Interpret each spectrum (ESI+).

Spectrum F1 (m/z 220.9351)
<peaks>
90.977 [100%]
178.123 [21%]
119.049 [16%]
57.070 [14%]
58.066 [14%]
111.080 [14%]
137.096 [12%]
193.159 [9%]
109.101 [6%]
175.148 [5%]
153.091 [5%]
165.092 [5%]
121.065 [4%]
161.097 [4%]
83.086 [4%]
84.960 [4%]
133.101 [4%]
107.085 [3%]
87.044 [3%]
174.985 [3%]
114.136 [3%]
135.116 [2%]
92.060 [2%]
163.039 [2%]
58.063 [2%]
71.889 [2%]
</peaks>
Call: Unassigned. It comes off at 0.1 min.

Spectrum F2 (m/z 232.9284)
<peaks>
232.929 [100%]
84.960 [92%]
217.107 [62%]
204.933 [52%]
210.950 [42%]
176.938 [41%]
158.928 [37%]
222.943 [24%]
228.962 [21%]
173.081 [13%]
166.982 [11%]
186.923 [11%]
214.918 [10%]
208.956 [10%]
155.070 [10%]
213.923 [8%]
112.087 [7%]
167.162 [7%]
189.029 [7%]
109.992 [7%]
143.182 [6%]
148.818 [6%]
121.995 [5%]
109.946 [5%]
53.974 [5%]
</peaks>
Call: Likely inorganic or metal-containing ion. It comes off at 0.2 min.

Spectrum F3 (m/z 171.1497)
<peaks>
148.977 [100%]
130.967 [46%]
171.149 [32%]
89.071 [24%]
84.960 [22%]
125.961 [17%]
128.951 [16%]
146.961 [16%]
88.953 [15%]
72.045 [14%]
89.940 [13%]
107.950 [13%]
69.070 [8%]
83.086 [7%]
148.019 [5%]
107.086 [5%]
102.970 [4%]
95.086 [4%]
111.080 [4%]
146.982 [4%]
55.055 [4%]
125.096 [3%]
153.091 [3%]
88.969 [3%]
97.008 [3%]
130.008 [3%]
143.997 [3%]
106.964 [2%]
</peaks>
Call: Best ion formula, uncertain: C9H19N2O+. Much of the strong signal is not assigned to this ion. It comes off at 0.2 min.

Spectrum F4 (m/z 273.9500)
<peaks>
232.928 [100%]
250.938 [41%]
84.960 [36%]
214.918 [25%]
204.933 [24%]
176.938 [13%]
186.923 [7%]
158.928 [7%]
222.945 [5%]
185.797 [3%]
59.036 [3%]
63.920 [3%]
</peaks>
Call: Likely inorganic or metal-containing ion. It comes off at 0.2 min.

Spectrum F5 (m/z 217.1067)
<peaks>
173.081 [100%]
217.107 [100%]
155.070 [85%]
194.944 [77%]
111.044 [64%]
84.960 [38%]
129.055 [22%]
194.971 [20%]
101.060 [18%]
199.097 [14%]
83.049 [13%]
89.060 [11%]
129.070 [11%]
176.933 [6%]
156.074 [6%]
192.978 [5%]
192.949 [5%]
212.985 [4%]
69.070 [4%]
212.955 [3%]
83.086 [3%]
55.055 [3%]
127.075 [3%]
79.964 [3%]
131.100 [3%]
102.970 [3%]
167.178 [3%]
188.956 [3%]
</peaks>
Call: Tentatively Lactone G (AA-DEG), O=C1CCCCC(=O)OCCOCCO1 or a related isomer (C10H16O5, [M+H]+). It comes off at 0.2 min.
Peaks:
83.049 C5H7O+
89.060 C4H9O2+
101.060 C5H9O2+
111.044 C6H7O2+
129.055 C6H9O3+
155.070 C8H11O3+
173.081 C8H13O4+
199.097 C10H15O4+
217.107 C10H17O5+ (precursor)
Chance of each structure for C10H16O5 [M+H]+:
Lactone G (AA-DEG), O=C1CCCCC(=O)OCCOCCO1: 37%
none of these: 63%

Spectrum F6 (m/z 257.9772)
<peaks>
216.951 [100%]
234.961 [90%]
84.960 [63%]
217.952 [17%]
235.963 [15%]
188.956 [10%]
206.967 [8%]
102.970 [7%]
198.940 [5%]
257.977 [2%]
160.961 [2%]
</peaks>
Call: Likely inorganic or metal-containing ion. It comes off at 0.2 min.

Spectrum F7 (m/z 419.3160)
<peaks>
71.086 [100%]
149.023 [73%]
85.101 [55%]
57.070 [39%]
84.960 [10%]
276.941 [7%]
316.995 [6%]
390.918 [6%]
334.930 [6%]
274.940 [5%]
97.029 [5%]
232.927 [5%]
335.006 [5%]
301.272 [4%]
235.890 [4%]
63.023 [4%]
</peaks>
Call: Ion C26H43O4+, likely [M+H]+ of C26H42O4; structure open. Likely class: Benzene and substituted derivatives. It comes off at 0.2 min.
Peaks:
57.070 C4H9+
71.086 C5H11+
85.101 C6H13+
97.029 C5H5O2+
149.023 C8H5O3+
Chance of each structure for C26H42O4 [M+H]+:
Diisononyl phthalate, CC(C)CCCCCCOC(=O)c1ccccc1C(=O)OCCCCCCC(C)C: 30%
Bis(3,5,5-trimethylhexyl) phthalate, CC(CCOC(=O)c1ccccc1C(=O)OCCC(C)CC(C)(C)C)CC(C)(C)C: 5%
bis(2,4-dimethylheptyl) benzene-1,2-dicarboxylate, CCCC(C)CC(C)COC(=O)c1ccccc1C(=O)OCC(C)CC(C)CCC: 3%
none of these: 62%

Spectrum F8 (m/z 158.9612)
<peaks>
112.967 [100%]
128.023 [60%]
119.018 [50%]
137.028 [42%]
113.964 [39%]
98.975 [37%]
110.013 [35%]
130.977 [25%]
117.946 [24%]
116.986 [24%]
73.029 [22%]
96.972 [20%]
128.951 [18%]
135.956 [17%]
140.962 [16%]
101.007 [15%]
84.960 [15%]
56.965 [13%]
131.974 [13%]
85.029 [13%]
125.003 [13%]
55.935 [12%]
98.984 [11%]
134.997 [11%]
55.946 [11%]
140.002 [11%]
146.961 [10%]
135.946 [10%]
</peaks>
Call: Likely inorganic or metal-containing ion. A better scan would help confirm this. It comes off at 0.2 min.

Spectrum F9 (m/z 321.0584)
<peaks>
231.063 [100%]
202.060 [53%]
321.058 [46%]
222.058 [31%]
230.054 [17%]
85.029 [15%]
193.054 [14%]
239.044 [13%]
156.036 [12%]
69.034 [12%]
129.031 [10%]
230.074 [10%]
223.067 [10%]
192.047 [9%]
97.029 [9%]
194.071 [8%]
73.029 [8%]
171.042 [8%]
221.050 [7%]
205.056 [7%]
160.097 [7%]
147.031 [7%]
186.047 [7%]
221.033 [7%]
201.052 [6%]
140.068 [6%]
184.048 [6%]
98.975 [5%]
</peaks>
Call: By mass alone: 85.029 C4H5O2+, 73.029 C3H5O2+, 69.034 C4H5O+. It comes off at 0.3 min.

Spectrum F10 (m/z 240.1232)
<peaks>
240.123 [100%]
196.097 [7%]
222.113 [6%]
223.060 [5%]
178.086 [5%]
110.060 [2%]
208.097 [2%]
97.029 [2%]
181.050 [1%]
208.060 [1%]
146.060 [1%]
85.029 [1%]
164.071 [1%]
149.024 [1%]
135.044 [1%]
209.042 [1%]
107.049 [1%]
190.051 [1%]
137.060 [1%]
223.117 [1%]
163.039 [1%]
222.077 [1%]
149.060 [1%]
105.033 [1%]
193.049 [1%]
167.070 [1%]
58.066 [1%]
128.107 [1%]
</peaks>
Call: Best ion formula, uncertain: C12H18NO4+. Another ion of the same compound would help confirm this. It comes off at 0.5 min.
Peaks:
58.066 C3H8N+
85.029 C4H5O2+
97.029 C5H5O2+
105.033 C7H5O+
107.049 C7H7O+
110.060 C6H8NO+
128.107 C7H14NO+
135.044 C8H7O2+
137.060 C8H9O2+
146.060 C9H8NO+
149.060 C9H9O2+
163.039 C9H7O3+
164.071 C9H10NO2+
167.070 C9H11O3+
178.086 C10H12NO2+
181.050 C9H9O4+
196.097 C10H14NO3+
208.097 C11H14NO3+
222.113 C12H16NO3+
240.123 C12H18NO4+ (precursor)

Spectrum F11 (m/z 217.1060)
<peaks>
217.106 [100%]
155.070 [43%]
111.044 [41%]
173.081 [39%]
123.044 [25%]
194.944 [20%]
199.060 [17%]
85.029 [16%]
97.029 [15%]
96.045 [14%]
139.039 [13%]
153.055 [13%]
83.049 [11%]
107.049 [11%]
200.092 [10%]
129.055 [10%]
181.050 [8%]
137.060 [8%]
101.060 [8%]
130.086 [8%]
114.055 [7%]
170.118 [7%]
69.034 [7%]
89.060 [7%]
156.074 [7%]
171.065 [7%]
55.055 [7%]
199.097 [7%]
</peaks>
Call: Best ion formula, uncertain: C9H14N4NaO+. It comes off at 0.6 min.

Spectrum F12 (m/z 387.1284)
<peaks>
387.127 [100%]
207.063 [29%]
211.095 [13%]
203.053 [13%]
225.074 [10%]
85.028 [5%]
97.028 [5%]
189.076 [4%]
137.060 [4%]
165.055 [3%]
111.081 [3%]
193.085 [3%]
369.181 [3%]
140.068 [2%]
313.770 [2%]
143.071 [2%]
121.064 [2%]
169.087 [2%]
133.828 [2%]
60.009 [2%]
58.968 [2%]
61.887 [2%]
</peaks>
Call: By mass alone: 169.087 C9H13O3+, 143.071 C7H11O3+, 111.081 C7H11O+, 85.028 C4H5O2+. It comes off at 0.7 min.

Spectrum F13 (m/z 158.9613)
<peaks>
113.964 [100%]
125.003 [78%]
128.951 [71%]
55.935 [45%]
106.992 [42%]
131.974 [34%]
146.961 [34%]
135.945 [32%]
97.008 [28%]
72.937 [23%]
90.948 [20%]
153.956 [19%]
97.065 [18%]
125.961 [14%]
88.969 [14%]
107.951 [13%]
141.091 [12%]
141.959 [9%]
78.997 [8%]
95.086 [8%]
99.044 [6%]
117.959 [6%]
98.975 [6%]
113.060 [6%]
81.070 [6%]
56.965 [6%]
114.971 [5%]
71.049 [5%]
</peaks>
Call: Likely inorganic or metal-containing ion. It comes off at 0.8 min.

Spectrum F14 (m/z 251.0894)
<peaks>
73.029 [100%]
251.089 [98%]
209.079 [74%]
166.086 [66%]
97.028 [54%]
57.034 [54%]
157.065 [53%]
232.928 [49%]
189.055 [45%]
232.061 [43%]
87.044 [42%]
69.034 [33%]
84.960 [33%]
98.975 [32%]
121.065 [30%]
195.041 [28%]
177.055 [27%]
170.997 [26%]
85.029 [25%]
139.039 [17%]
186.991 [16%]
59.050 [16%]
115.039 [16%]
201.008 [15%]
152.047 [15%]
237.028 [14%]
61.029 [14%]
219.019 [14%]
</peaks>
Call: Ion C11H16NaO5+, likely [M+Na]+ of C11H16O5; structure open. Another ion of the same compound would help confirm this. It comes off at 0.9 min.
Peaks:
57.034 C3H5O+
59.050 C3H7O+
61.029 C2H5O2+
69.034 C4H5O+
73.029 C3H5O2+
85.029 C4H5O2+
87.044 C4H7O2+
97.028 C5H5O2+
115.039 C5H7O3+
121.065 C8H9O+
139.039 C7H7O3+
152.047 C8H8O3+•
157.065 C11H9O+
177.055 C10H9O3+
209.079 C9H14NaO4+
251.089 C11H16NaO5+ (precursor)

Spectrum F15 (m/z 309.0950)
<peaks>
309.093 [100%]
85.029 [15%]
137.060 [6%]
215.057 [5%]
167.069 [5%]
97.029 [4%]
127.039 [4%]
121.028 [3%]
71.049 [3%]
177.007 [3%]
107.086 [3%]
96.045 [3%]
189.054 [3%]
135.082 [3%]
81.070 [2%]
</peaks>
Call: Best ion formula, uncertain: C13H18NaO7+. It comes off at 1.0 min.
Peaks:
71.049 C4H7O+
81.070 C6H9+
85.029 C4H5O2+
97.029 C5H5O2+
107.086 C8H11+
121.028 C7H5O2+
127.039 C6H7O3+
137.060 C8H9O2+
167.069 C9H11O3+
189.054 C11H9O3+
309.093 C13H18NaO7+ (precursor)

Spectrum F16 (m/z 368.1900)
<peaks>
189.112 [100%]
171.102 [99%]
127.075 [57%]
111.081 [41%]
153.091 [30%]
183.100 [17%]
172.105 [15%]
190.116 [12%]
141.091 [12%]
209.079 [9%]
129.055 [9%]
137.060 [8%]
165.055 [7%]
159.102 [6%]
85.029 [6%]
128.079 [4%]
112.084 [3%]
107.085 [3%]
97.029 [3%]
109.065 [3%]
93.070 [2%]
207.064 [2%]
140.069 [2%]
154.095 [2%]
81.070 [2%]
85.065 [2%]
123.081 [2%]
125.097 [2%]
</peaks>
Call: By mass alone: 159.102 C8H15O3+, 85.029 C4H5O2+. It comes off at 1.0 min.

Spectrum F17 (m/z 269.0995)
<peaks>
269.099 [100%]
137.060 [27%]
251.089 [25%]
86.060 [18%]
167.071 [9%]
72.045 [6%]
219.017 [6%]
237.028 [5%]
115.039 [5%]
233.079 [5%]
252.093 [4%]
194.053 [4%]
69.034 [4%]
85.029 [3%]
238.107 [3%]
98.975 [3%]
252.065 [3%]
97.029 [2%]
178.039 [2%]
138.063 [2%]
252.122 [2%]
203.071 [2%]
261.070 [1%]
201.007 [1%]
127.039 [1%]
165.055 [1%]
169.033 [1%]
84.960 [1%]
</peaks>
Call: Ion C11H18NaO6+, likely [M+Na]+ of C11H18O6; structure open. Another ion of the same compound would help confirm this. It comes off at 1.1 min.
Peaks:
69.034 C4H5O+
85.029 C4H5O2+
97.029 C5H5O2+
115.039 C5H7O3+
127.039 C6H7O3+
137.060 C8H9O2+
165.055 C9H9O3+
167.071 C9H11O3+
251.089 C11H16NaO5+
269.099 C11H18NaO6+ (precursor)

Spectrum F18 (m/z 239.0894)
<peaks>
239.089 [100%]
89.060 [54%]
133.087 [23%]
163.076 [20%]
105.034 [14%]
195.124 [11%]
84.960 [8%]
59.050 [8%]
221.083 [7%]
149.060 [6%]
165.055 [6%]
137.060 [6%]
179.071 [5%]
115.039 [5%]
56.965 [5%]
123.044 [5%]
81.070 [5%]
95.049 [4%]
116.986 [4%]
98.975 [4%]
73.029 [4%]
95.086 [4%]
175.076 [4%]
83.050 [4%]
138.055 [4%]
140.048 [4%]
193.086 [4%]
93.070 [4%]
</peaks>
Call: Best ion formula, uncertain: C10H16NaO5+. This spectrum alone may not be enough to confirm it. It comes off at 1.1 min.
Peaks:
59.050 C3H7O+
73.029 C3H5O2+
81.070 C6H9+
83.050 C5H7O+
89.060 C4H9O2+
93.070 C7H9+
95.049 C6H7O+
95.086 C7H11+
105.034 C7H5O+
115.039 C5H7O3+
123.044 C7H7O2+
133.087 C6H13O3+
137.060 C8H9O2+
149.060 C9H9O2+
163.076 C10H11O2+
165.055 C9H9O3+
179.071 C10H11O3+
239.089 C10H16NaO5+ (precursor)

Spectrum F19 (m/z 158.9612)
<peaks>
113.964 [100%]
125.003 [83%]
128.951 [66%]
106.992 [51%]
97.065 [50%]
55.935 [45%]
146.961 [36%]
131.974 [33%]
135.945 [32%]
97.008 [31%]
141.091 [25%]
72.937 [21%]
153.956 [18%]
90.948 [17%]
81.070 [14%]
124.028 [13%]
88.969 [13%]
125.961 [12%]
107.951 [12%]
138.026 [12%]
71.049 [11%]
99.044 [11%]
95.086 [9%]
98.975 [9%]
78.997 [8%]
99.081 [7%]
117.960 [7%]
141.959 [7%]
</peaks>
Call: Likely inorganic or metal-containing ion. It comes off at 1.1 min.

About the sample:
MS platform: Q Exactive
Material: bedding
Run type: medium control
Title: ONR RatStudy
Accession: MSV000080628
